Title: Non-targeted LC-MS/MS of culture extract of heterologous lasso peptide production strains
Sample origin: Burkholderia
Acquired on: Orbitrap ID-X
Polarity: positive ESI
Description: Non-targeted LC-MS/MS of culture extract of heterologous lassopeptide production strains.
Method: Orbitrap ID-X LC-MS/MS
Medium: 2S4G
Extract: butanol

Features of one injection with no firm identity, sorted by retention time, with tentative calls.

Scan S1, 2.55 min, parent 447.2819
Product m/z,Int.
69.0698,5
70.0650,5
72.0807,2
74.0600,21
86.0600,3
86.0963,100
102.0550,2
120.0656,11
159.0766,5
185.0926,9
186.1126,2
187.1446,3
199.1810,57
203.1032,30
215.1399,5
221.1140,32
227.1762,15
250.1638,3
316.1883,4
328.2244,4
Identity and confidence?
C20H39N4O7+; most likely C20H38N4O7 as [M+H]+. No structure assigned. Estimated probability 0.79.
Assigned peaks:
69.0698: C5H9+
70.0650: C4H8N+
74.0600: C3H8NO+
86.0963: C5H12N+
120.0656: C4H10NO3+
159.0766: C6H11N2O3+
185.0926: C8H13N2O3+
199.1810: C11H23N2O+
203.1032: C8H15N2O4+
215.1399: C10H19N2O3+
221.1140: C8H17N2O5+
227.1762: C12H23N2O2+

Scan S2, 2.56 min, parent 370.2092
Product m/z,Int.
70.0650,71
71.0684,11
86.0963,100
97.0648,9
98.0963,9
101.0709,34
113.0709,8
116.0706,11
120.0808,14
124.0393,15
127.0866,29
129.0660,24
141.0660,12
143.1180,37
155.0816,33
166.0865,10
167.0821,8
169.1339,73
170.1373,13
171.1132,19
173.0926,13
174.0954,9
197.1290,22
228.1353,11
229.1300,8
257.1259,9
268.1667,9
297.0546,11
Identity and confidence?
Ion formula probably C16H28N5O5+. This ion alone may not settle the call. Estimated probability 0.75.
Assigned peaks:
70.0650: C4H8N+
86.0963: C5H12N+
97.0648: C6H9O+
98.0963: C6H12N+
101.0709: C4H9N2O+
113.0709: C5H9N2O+
116.0706: C5H10NO2+
120.0808: C8H10N+
124.0393: C6H6NO2+
127.0866: C6H11N2O+
129.0660: C5H9N2O2+
141.0660: C6H9N2O2+
143.1180: C7H15N2O+
155.0816: C7H11N2O2+
166.0865: C9H12NO2+
167.0821: C8H11N2O2+
169.1339: C9H17N2O+
171.1132: C8H15N2O2+
173.0926: C7H13N2O3+
197.1290: C10H17N2O2+
229.1300: C9H17N4O3+

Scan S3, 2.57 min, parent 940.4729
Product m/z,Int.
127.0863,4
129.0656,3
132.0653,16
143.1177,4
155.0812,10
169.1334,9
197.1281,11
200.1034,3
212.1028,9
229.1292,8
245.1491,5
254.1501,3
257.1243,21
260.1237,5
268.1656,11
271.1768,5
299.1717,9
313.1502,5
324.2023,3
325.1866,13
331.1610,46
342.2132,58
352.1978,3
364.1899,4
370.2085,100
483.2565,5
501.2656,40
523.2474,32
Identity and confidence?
Small ions: 169.1334 C9H17N2O+, 132.0653 C5H10NO3+. No formula scored well. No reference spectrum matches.
